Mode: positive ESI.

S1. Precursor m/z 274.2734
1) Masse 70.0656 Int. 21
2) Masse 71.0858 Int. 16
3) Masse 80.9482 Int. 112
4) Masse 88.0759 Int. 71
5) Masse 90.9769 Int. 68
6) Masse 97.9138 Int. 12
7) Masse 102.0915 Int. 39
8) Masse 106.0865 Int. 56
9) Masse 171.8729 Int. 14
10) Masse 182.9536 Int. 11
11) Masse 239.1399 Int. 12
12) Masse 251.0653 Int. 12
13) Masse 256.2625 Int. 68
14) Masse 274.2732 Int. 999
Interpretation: Composition C16H36NO2+; not identified further. Likely class: Fatty Acyls. Confidence 1.00. RT = 4.6 min.
Annotated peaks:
71.0858 C5H11+
256.2625 C16H34NO+
274.2732 C16H36NO2+ precursor

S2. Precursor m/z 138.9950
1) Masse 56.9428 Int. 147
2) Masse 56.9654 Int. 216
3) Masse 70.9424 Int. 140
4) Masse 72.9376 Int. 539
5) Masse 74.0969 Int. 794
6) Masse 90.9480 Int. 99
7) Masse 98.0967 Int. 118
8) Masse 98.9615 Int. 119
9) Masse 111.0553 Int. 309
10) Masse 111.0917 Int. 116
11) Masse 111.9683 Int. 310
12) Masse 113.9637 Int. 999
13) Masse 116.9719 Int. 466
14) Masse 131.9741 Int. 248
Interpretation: Likely inorganic or metal-containing ion. Confidence 0.80. RT = 4.8 min

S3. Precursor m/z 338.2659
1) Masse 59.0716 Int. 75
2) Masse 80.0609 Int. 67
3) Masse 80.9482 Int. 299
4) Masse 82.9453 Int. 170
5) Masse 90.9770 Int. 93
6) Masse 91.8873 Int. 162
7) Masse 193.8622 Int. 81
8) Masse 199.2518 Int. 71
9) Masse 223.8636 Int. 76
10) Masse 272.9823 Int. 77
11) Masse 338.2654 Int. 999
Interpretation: Composition C18H37NNaO3+; not identified further. Another ion of the same compound would help confirm this. RT = 4.6 min

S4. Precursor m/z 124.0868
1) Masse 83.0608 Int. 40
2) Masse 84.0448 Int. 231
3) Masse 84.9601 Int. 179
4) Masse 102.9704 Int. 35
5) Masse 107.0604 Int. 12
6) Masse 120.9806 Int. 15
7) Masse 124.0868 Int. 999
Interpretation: Tentative composition C6H10N3+. This spectrum alone may not be enough to confirm it. RT = 4.8 min

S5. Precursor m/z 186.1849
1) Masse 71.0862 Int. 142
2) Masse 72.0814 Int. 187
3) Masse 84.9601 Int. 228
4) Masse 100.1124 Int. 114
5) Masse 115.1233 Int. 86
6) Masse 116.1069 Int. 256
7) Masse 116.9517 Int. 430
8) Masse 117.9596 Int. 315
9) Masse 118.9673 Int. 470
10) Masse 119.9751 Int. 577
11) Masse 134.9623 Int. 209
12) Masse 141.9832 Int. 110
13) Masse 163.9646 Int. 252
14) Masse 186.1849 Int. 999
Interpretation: Likely formula C11H23NO ([M+H]+, ion C11H24NO+). Some main peaks are unassigned, so the spectrum may be mixed. RT = 4.7 min

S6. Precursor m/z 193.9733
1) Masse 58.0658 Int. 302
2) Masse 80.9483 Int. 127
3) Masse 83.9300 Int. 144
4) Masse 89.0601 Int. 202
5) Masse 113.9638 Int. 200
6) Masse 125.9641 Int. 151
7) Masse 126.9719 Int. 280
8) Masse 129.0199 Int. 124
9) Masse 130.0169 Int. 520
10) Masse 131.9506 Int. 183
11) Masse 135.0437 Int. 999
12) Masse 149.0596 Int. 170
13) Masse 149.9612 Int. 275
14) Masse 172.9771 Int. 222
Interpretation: No confident formula. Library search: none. RT = 4.6 min

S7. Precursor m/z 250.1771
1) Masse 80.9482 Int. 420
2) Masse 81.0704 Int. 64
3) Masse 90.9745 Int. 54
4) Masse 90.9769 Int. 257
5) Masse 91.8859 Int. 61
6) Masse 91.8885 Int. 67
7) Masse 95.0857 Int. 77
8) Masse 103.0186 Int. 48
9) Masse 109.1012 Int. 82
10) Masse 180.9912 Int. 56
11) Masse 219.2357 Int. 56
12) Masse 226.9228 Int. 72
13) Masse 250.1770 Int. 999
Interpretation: Composition C13H25NNaO2+; not identified further. Another ion of the same compound would help confirm this. RT = 4.6 min

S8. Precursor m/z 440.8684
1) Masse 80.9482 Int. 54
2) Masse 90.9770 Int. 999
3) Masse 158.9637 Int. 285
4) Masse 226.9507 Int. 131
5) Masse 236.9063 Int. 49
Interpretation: Likely inorganic or metal-containing ion. Confidence 0.80. RT = 4.7 min

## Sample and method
Species: Homo sapiens
Mass spectrometer: Q Exactive
Sample metadata: material: blood plasma
Project: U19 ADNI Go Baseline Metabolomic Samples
